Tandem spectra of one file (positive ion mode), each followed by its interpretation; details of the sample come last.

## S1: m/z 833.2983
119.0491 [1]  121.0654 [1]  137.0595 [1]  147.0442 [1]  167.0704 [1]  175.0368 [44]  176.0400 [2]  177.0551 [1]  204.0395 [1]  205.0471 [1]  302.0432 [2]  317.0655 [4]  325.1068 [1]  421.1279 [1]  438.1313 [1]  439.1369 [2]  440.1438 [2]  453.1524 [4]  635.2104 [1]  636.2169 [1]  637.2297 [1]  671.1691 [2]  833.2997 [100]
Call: C42H50NaO16+; most likely C42H50O16 as [M+Na]+. No structure assigned. Collision energy 27.5.
Possible structures for C42H50O16 [M+Na]+ (probability): 22% COc1cc(C(O)C(CO)Oc2c(OC)cc(C3OCC4C(c5cc(OC)c(OC(CO)C(O)c6ccc(O)c(OC)c6)c(OC)c5)OCC34)cc2OC)ccc1O; 6% COc1cc(C(O)C(CO)Oc2ccc(C(O)C(CO)Oc3c(OC)cc(C4OCC5C(c6cc(OC)c(O)c(OC)c6)OCC45)cc3OC)cc2OC)ccc1O; 5% COc1cc(C(O)C(CO)Oc2c(OC)cc(C(O)C(CO)Oc3c(OC)cc(C4Oc5c(OC)cc(C=CCO)cc5C4CO)cc3OC)cc2OC)ccc1O; 4% COc1cc(C(O)C(CO)Oc2c(OC)cc(C3OCC4C(c5cc(OC)c(OC(CO)C(O)c6cccc(O)c6OC)c(OC)c5)OCC34)cc2OC)ccc1O; 63% not listed
Peak assignments: 833.2997 precursor; 453.1524 C23H26NaO8+; 439.1369 C22H24NaO8+; 317.0655 C16H13O7+; 175.0368 C8H8NaO3+

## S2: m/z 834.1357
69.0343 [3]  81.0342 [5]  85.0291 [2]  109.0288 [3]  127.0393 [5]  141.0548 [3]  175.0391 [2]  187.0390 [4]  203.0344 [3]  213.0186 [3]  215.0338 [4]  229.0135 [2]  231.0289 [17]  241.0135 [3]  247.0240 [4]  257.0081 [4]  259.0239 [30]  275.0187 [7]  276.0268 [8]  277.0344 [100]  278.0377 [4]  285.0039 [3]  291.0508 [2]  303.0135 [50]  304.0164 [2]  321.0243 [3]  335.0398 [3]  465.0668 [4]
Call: C35H32NO23+; most likely C35H28O23 as [M+NH4]+. No structure assigned. Class: Tannins. Collision energy 27.5.
Peak assignments: 465.0668 C20H17O13+; 277.0344 C13H9O7+; 275.0187 C13H7O7+; 259.0239 C13H7O6+; 231.0289 C12H7O5+; 127.0393 C6H7O3+; 81.0342 C5H5O+

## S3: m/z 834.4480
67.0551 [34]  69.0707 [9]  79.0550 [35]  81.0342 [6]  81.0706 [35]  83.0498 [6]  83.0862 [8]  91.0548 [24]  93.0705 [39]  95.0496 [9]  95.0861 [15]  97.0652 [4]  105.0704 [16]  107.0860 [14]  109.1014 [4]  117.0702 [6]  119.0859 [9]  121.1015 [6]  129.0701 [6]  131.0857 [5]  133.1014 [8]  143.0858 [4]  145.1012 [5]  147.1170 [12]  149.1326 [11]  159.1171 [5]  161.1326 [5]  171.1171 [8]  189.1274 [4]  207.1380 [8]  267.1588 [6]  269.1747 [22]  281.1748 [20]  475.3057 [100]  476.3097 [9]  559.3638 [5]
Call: C40H68NO17+; most likely C40H64O17 as [M+NH4]+. No structure assigned. Collision energy 27.5.
Peak assignments: 559.3638 C33H51O7+; 475.3057 C28H43O6+; 281.1748 C16H25O4+; 269.1747 C15H25O4+; 267.1588 C15H23O4+; 207.1380 C13H19O2+; 171.1171 C13H15+; 161.1326 C12H17+; 159.1171 C12H15+; 149.1326 C11H17+; 147.1170 C11H15+; 145.1012 C11H13+; 133.1014 C10H13+; 131.0857 C10H11+; 129.0701 C10H9+; 121.1015 C9H13+; 119.0859 C9H11+; 117.0702 C9H9+; 107.0860 C8H11+; 105.0704 C8H9+; 97.0652 C6H9O+; 95.0861 C7H11+; 95.0496 C6H7O+; 93.0705 C7H9+; 91.0548 C7H7+; 83.0862 C6H11+; 83.0498 C5H7O+; 81.0706 C6H9+; 81.0342 C5H5O+; 79.0550 C6H7+; 69.0707 C5H9+; 67.0551 C5H7+

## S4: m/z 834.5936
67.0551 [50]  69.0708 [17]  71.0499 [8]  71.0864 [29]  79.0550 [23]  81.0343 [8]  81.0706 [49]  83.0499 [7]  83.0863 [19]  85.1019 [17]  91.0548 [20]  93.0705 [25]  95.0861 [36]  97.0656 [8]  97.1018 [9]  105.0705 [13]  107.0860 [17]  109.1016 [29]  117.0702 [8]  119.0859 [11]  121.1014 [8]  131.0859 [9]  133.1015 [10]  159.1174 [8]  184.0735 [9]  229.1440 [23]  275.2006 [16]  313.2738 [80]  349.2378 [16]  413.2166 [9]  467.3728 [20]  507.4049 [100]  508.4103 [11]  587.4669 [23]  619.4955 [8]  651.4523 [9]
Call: Fragments with one fitting formula: 159.1174 C12H15+, 133.1015 C10H13+, 131.0859 C10H11+, 121.1014 C9H13+, 119.0859 C9H11+, 117.0702 C9H9+, 109.1016 C8H13+, 107.0860 C8H11+, 105.0705 C8H9+, 95.0861 C7H11+, 91.0548 C7H7+. Collision energy 27.5.

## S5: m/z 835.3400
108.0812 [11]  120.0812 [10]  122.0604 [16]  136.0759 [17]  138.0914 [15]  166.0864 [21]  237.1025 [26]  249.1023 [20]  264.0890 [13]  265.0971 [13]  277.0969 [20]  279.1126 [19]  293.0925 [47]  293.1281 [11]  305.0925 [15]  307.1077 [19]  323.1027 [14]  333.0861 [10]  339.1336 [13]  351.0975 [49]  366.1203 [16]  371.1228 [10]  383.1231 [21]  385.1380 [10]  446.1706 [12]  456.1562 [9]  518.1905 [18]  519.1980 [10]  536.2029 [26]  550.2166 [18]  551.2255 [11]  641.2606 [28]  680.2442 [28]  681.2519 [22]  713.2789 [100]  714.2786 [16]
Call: C42H51N4O14+; most likely C42H50N4O14 as [M+H]+. No structure assigned. Class: Tetrapyrroles and derivatives. Collision energy 27.5.
Peak assignments: 713.2789 C35H43N3O13+•; 681.2519 C34H39N3O12+•; 680.2442 C34H38N3O12+; 551.2255 C26H35N2O11+; 550.2166 C26H34N2O11+•; 536.2029 C28H30N3O8+; 519.1980 C25H31N2O10+; 518.1905 C25H30N2O10+•; 456.1562 C26H22N3O5+; 446.1706 C25H24N3O5+; 385.1380 C17H23NO9+•; 351.0975 C19H15N2O5+; 339.1336 C19H19N2O4+; 323.1027 C18H15N2O4+; 307.1077 C18H15N2O3+; 305.0925 C18H13N2O3+; 293.1281 C18H17N2O2+; 293.0925 C17H13N2O3+; 279.1126 C17H15N2O2+; 277.0969 C17H13N2O2+; 265.0971 C16H13N2O2+; 264.0890 C16H12N2O2+•; 249.1023 C16H13N2O+; 237.1025 C15H13N2O+; 166.0864 C9H12NO2+; 138.0914 C8H12NO+; 136.0759 C8H10NO+; 122.0604 C7H8NO+; 120.0812 C8H10N+; 108.0812 C7H10N+

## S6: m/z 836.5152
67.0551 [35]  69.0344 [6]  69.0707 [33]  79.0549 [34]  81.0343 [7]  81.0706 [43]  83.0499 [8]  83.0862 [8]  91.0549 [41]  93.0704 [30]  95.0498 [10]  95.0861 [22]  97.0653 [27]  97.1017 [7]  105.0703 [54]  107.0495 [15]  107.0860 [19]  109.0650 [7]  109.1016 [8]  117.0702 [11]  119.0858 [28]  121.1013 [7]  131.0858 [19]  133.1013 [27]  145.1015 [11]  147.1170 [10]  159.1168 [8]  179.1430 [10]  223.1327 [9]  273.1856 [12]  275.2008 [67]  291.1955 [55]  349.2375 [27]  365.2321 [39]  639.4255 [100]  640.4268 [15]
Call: C45H74NO13+; most likely C45H70O13 as [M+NH4]+. No structure assigned. Collision energy 27.5.
Peak assignments: 639.4255 C39H59O7+; 365.2321 C21H33O5+; 349.2375 C21H33O4+; 291.1955 C18H27O3+; 275.2008 C18H27O2+; 273.1856 C18H25O2+; 223.1327 C13H19O3+; 179.1430 C12H19O+; 159.1168 C12H15+; 147.1170 C11H15+; 145.1015 C11H13+; 133.1013 C10H13+; 131.0858 C10H11+; 121.1013 C9H13+; 119.0858 C9H11+; 117.0702 C9H9+; 109.1016 C8H13+; 109.0650 C7H9O+; 107.0860 C8H11+; 107.0495 C7H7O+; 105.0703 C8H9+; 97.1017 C7H13+; 97.0653 C6H9O+; 95.0861 C7H11+; 95.0498 C6H7O+; 93.0704 C7H9+; 91.0549 C7H7+; 83.0862 C6H11+; 83.0499 C5H7O+; 81.0706 C6H9+; 81.0343 C5H5O+; 79.0549 C6H7+; 69.0707 C5H9+; 69.0344 C4H5O+; 67.0551 C5H7+

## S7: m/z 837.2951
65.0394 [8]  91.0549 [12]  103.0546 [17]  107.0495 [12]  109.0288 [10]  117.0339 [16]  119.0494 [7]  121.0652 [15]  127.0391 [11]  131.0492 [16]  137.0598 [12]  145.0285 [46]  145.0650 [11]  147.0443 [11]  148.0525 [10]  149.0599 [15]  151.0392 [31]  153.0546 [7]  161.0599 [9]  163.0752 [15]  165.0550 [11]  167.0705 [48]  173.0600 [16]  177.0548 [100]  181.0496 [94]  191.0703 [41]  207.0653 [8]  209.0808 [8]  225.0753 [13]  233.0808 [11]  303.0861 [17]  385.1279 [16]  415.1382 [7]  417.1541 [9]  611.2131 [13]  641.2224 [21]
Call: Fragments with one fitting formula: 167.0705 C9H11O3+, 153.0546 C8H9O3+, 127.0391 C6H7O3+, 121.0652 C8H9O+, 109.0288 C6H5O2+, 107.0495 C7H7O+, 103.0546 C8H7+. Collision energy 27.5.

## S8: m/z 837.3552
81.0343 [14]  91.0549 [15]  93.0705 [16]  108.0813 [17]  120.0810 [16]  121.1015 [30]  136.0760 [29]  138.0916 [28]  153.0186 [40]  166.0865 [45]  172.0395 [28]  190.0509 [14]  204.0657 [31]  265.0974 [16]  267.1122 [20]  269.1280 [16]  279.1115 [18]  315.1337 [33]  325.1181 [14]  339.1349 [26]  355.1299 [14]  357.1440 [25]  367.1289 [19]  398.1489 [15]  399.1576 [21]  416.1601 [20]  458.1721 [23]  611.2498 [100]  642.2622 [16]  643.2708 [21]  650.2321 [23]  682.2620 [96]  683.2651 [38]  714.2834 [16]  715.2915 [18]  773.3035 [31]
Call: C42H53N4O14+; most likely C42H52N4O14 as [M+H]+. No structure assigned. Collision energy 27.5.
Peak assignments: 773.3035 C40H45N4O12+ loss of C2H8O2; 682.2620 C34H40N3O12+; 650.2321 C30H38N2O14+•; 458.1721 C26H24N3O5+; 416.1601 C24H22N3O4+; 399.1576 C24H21N3O3+•; 398.1489 C21H22N2O6+•; 367.1289 C20H19N2O5+; 357.1440 C19H21N2O5+; 355.1299 C19H19N2O5+; 339.1349 C19H19N2O4+; 325.1181 C18H17N2O4+; 315.1337 C17H19N2O4+; 279.1115 C14H17NO5+•; 269.1280 C16H17N2O2+; 265.0974 C16H13N2O2+; 204.0657 C11H10NO3+; 190.0509 C10H8NO3+; 172.0395 C10H6NO2+; 166.0865 C9H12NO2+; 153.0186 C7H5O4+; 138.0916 C8H12NO+; 136.0760 C8H10NO+; 121.1015 C9H13+; 120.0810 C8H10N+; 108.0813 C7H10N+; 93.0705 C7H9+; 91.0549 C7H7+; 81.0343 C5H5O+

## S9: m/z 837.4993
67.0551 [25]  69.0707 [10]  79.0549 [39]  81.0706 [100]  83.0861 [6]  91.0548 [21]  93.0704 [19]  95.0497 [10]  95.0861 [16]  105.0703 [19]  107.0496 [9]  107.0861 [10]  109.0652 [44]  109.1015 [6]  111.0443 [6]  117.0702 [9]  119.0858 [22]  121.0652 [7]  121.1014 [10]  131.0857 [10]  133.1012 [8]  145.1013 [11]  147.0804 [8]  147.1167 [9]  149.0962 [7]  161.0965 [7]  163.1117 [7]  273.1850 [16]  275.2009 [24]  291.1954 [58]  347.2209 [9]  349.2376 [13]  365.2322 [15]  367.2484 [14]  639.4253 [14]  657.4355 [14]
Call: Tentative composition C45H73O14+. Collision energy 27.5.
Peak assignments: 657.4355 C39H61O8+; 639.4253 C39H59O7+; 367.2484 C21H35O5+; 365.2322 C21H33O5+; 349.2376 C21H33O4+; 291.1954 C18H27O3+; 275.2009 C18H27O2+; 273.1850 C18H25O2+; 163.1117 C11H15O+; 161.0965 C11H13O+; 149.0962 C10H13O+; 147.1167 C11H15+; 147.0804 C10H11O+; 145.1013 C11H13+; 133.1012 C10H13+; 131.0857 C10H11+; 121.1014 C9H13+; 121.0652 C8H9O+; 119.0858 C9H11+; 117.0702 C9H9+; 111.0443 C6H7O2+; 109.1015 C8H13+; 109.0652 C7H9O+; 107.0861 C8H11+; 107.0496 C7H7O+; 105.0703 C8H9+; 95.0861 C7H11+; 95.0497 C6H7O+; 93.0704 C7H9+; 91.0548 C7H7+; 83.0861 C6H11+; 81.0706 C6H9+; 79.0549 C6H7+; 69.0707 C5H9+; 67.0551 C5H7+

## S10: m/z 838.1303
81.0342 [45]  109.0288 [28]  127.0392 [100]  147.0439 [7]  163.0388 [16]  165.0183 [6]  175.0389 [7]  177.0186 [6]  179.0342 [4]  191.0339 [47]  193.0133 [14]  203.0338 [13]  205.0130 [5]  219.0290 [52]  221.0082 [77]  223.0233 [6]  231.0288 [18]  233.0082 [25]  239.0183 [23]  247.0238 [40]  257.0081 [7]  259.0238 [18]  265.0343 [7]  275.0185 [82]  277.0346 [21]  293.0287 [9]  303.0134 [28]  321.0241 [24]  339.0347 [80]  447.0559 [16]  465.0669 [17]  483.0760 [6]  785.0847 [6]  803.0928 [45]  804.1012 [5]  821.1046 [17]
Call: Tentative composition C34H32NO24+. Class: Tannins. Collision energy 27.5.
Peak assignments: 821.1046 C34H29O24+ loss of NH3; 803.0928 C34H27O23+ loss of H2O + NH3; 785.0847 C34H25O22+ loss of 2 H2O + NH3; 465.0669 C20H17O13+; 447.0559 C20H15O12+; 339.0347 C14H11O10+; 321.0241 C14H9O9+; 293.0287 C13H9O8+; 277.0346 C13H9O7+; 275.0185 C13H7O7+; 265.0343 C12H9O7+; 259.0238 C13H7O6+; 247.0238 C12H7O6+; 239.0183 C10H7O7+; 231.0288 C12H7O5+; 223.0233 C10H7O6+; 219.0290 C11H7O5+; 203.0338 C11H7O4+; 193.0133 C9H5O5+; 191.0339 C10H7O4+; 179.0342 C9H7O4+; 177.0186 C9H5O4+; 175.0389 C10H7O3+; 165.0183 C8H5O4+; 163.0388 C9H7O3+; 147.0439 C9H7O2+; 127.0392 C6H7O3+; 109.0288 C6H5O2+; 81.0342 C5H5O+

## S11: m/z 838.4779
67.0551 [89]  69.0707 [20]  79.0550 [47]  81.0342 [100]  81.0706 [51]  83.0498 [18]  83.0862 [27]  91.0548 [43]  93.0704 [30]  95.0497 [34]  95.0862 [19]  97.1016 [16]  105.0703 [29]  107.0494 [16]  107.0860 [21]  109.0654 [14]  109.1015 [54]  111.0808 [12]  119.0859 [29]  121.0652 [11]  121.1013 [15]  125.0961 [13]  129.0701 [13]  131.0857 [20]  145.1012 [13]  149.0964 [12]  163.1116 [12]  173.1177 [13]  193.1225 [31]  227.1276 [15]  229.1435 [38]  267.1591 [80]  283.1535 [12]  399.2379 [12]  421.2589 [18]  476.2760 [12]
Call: Fragments with one fitting formula: 173.1177 C9H17O3+, 163.1116 C11H15O+, 149.0964 C10H13O+, 145.1012 C11H13+, 131.0857 C10H11+, 129.0701 C10H9+, 125.0961 C8H13O+, 121.1013 C9H13+, 121.0652 C8H9O+, 119.0859 C9H11+, 111.0808 C7H11O+, 109.1015 C8H13+, 109.0654 C7H9O+, 107.0860 C8H11+, 107.0494 C7H7O+, 105.0703 C8H9+, 97.1016 C7H13+, 95.0862 C7H11+, 95.0497 C6H7O+, 93.0704 C7H9+, 91.0548 C7H7+, 83.0862 C6H11+, 83.0498 C5H7O+. Collision energy 27.5.

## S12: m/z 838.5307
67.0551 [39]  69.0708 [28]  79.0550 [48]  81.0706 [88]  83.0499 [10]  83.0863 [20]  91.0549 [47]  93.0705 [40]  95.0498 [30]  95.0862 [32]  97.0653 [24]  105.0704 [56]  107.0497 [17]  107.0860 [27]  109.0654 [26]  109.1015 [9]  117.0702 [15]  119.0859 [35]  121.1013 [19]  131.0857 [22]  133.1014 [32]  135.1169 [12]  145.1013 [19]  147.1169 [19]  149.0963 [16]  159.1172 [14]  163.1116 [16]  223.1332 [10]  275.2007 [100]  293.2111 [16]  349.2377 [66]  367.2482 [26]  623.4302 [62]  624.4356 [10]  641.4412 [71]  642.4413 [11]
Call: Tentative composition C45H76NO13+. Collision energy 27.5.
Peak assignments: 642.4413 C31H64NO12+; 641.4412 C39H61O7+; 367.2482 C21H35O5+; 349.2377 C21H33O4+; 293.2111 C18H29O3+; 275.2007 C18H27O2+; 223.1332 C13H19O3+; 163.1116 C11H15O+; 159.1172 C12H15+; 149.0963 C10H13O+; 147.1169 C11H15+; 145.1013 C11H13+; 135.1169 C10H15+; 133.1014 C10H13+; 131.0857 C10H11+; 121.1013 C9H13+; 119.0859 C9H11+; 117.0702 C9H9+; 109.1015 C8H13+; 109.0654 C7H9O+; 107.0860 C8H11+; 107.0497 C7H7O+; 105.0704 C8H9+; 97.0653 C6H9O+; 95.0862 C7H11+; 95.0498 C6H7O+; 93.0705 C7H9+; 91.0549 C7H7+; 83.0863 C6H11+; 83.0499 C5H7O+; 81.0706 C6H9+; 79.0550 C6H7+; 69.0708 C5H9+; 67.0551 C5H7+

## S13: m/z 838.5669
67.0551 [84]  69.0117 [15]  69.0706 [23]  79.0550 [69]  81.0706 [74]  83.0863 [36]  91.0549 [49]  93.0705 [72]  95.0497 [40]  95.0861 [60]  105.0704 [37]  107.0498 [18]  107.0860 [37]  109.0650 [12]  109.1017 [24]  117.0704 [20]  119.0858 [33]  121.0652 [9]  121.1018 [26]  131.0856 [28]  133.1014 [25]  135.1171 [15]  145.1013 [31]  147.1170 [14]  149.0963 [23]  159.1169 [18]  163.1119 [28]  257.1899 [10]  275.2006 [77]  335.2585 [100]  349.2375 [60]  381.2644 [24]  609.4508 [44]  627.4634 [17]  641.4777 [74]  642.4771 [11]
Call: Fragments with one fitting formula: 163.1119 C11H15O+, 159.1169 C12H15+, 149.0963 C10H13O+, 147.1170 C11H15+, 145.1013 C11H13+, 135.1171 C10H15+, 133.1014 C10H13+, 131.0856 C10H11+, 121.1018 C9H13+, 121.0652 C8H9O+, 119.0858 C9H11+, 117.0704 C9H9+, 109.1017 C8H13+, 109.0650 C7H9O+, 107.0860 C8H11+, 107.0498 C7H7O+, 105.0704 C8H9+, 95.0861 C7H11+, 95.0497 C6H7O+, 93.0705 C7H9+, 91.0549 C7H7+. Collision energy 27.5.

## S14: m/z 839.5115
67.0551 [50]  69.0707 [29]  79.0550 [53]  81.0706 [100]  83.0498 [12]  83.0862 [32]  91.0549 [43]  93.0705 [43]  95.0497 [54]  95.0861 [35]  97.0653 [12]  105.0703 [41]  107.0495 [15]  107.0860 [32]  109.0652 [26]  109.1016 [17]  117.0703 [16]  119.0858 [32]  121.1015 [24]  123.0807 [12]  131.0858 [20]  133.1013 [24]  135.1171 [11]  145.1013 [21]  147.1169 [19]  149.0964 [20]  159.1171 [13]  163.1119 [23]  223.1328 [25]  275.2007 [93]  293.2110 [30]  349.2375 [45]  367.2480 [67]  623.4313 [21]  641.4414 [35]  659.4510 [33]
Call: Fragments with one fitting formula: 163.1119 C11H15O+, 159.1171 C12H15+, 149.0964 C10H13O+, 147.1169 C11H15+, 145.1013 C11H13+, 135.1171 C10H15+, 133.1013 C10H13+, 131.0858 C10H11+, 123.0807 C8H11O+, 121.1015 C9H13+, 119.0858 C9H11+, 117.0703 C9H9+, 109.1016 C8H13+, 109.0652 C7H9O+, 107.0860 C8H11+, 107.0495 C7H7O+, 105.0703 C8H9+, 97.0653 C6H9O+, 95.0861 C7H11+, 95.0497 C6H7O+, 93.0705 C7H9+. Collision energy 27.5.

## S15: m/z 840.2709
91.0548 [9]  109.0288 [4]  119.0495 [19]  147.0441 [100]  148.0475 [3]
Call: C41H46NO18+; most likely C41H42O18 as [M+NH4]+. No structure assigned. Collision energy 27.5.
Possible structures for C41H42O18 [M+NH4]+ (probability): 20% CC(=O)OC1C(OC2(COC(=O)C=Cc3ccc(O)cc3)OC(COC(=O)C=Cc3ccc(O)cc3)C(O)C2OC(=O)C=Cc2ccc(O)cc2)OC(CO)C(O)C1O; 80% not listed
Peak assignments: 147.0441 C9H7O2+; 119.0495 C8H7O+; 109.0288 C6H5O2+; 91.0548 C7H7+

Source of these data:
Species named by the depositors: Persicaria chinensis
Instrument: Q Exactive
Dataset: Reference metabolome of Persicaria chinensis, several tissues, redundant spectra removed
